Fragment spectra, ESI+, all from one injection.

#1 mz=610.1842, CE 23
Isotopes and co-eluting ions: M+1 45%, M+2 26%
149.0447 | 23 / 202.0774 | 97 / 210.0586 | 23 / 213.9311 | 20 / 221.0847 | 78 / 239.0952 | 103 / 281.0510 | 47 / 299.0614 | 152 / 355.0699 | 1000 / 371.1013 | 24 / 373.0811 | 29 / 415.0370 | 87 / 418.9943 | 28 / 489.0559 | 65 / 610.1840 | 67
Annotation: Likely siloxane background ion. Estimated probability 0.95. RT 770 s.

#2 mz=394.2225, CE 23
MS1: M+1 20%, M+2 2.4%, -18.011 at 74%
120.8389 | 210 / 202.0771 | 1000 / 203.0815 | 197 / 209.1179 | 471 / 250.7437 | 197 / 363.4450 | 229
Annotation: Tentative composition C21H32NO6+. This scan alone may not settle the call. Estimated probability 0.75. RT 767 s.
Peak assignments: m/z 209.1179 C12H17O3+; m/z 202.0771 C16H10+•

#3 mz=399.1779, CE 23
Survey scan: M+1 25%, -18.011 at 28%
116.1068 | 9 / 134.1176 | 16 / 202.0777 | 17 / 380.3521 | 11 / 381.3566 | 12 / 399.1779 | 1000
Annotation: Tentative composition C21H28NaO6+. This ion alone may not settle the call. RT 767 s.

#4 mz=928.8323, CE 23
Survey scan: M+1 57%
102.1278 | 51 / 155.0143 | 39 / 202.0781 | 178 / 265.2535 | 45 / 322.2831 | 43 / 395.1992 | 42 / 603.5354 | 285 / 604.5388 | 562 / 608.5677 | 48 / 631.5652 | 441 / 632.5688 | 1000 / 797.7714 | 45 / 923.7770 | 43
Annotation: Composition C59H110NO6+; not identified further. RT 767 s.

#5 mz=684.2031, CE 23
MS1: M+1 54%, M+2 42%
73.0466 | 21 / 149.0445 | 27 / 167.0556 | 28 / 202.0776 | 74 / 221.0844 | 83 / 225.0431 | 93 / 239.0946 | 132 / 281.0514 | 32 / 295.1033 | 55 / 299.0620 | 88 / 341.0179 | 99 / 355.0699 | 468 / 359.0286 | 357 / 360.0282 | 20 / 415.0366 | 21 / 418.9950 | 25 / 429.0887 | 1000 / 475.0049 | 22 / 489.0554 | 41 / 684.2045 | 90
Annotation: Likely siloxane background ion. Estimated probability 0.95. RT 770 s.

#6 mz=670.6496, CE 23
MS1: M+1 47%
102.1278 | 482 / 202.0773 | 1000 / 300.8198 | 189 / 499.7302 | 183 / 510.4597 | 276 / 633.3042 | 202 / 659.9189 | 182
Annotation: Tentative composition C45H84NO2+. RT 767 s.

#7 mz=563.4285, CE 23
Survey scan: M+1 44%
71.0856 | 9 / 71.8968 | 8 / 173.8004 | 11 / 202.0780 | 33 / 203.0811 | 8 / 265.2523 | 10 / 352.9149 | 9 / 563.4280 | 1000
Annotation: Composition C32H60NaO6+; not identified further. This ion alone may not settle the call. RT 771 s.

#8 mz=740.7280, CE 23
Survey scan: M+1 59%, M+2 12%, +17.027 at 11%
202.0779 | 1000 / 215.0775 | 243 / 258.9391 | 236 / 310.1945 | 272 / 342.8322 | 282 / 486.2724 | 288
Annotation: Tentative composition C50H94NO2+. This scan alone may not settle the call. RT 767 s.

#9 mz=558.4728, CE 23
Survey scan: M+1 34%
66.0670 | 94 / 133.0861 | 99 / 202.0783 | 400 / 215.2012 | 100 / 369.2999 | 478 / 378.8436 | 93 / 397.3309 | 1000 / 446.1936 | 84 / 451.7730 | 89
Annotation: Ion C32H64NO6+, likely [M+NH4]+ of C32H60O6; structure open. Estimated probability 0.97. RT 768 s.
Candidates for C32H60O6 [M+NH4]+, with the chance of each: 2,2-bis(octanoyloxymethyl)butyl decanoate, CCCCCCCCCC(=O)OCC(CC)(COC(=O)CCCCCCC)COC(=O)CCCCCCC: 0.08; something else: 0.92
Peak assignments: m/z 397.3309 C24H45O4+; m/z 369.2999 C22H41O4+; m/z 215.2012 C13H27O2+

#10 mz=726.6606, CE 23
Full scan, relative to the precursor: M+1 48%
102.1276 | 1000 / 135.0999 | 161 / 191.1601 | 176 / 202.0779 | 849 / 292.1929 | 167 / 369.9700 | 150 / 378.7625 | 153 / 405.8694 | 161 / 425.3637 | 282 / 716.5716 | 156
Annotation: Composition C44H88NO6+; not identified further. This scan alone may not settle the call. RT 769 s.

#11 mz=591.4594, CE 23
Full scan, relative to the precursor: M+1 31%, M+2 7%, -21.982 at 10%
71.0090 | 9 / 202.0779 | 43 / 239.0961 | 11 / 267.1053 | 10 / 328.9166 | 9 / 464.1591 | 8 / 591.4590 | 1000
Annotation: Tentative composition C34H64NaO6+. This ion alone may not settle the call. RT 771 s.

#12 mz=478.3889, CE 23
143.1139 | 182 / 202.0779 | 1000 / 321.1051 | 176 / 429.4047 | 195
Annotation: Tentative composition C29H52NO4+. The spectrum may be mixed. RT 768 s.

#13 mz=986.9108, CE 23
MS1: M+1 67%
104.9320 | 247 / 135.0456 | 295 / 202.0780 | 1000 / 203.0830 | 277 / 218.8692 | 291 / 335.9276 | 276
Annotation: Ion C63H120NO6+, likely [M+NH4]+ of C63H116O6; structure open. RT 771 s.

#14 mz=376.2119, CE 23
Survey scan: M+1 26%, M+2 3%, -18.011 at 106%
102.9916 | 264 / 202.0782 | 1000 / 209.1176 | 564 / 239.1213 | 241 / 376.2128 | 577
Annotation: [M+NH4]+ of C21H26O5; best candidate, uncertain: Bisphenol A (2,3-dihydroxypropyl) glycidyl ether, CC(C)(c1ccc(OCC(O)CO)cc1)c1ccc(OCC2CO2)cc1. This scan alone may not settle the call. Estimated probability 0.53. RT 769 s.
Candidates for C21H26O5 [M+NH4]+, with the chance of each: Bisphenol A (2,3-dihydroxypropyl) glycidyl ether, CC(C)(c1ccc(OCC(O)CO)cc1)c1ccc(OCC2CO2)cc1: 0.53; something else: 0.47
Peak assignments: m/z 376.2128 precursor; m/z 209.1176 C12H17O3+; m/z 202.0782 C16H10+•

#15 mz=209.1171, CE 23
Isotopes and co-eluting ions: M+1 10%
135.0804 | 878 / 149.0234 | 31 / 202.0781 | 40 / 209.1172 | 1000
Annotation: Ion C12H17O3+, likely [M+H]+ of C12H16O3; structure open. Estimated probability 0.80. RT 766 s.
Peak assignments: m/z 209.1172 precursor; m/z 135.0804 C9H11O+ loss of C3H6O2

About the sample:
Organism: Homo sapiens
Instrument: Thermo Orbitrap Exploris 240
Preparation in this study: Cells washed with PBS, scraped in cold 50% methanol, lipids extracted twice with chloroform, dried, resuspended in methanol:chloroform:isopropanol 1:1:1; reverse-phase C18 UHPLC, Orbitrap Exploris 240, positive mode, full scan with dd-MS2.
This injection: material: cultured fibroblast cells; treatment: HCMV infection (TB40/E-GFP); strain: HFF-hTERT fibroblasts; time: 48 hours post infection; chromatography: Reversed phase; Phenomenex Kinetex C18 (100 x 2.1mm,2.6um)
Project: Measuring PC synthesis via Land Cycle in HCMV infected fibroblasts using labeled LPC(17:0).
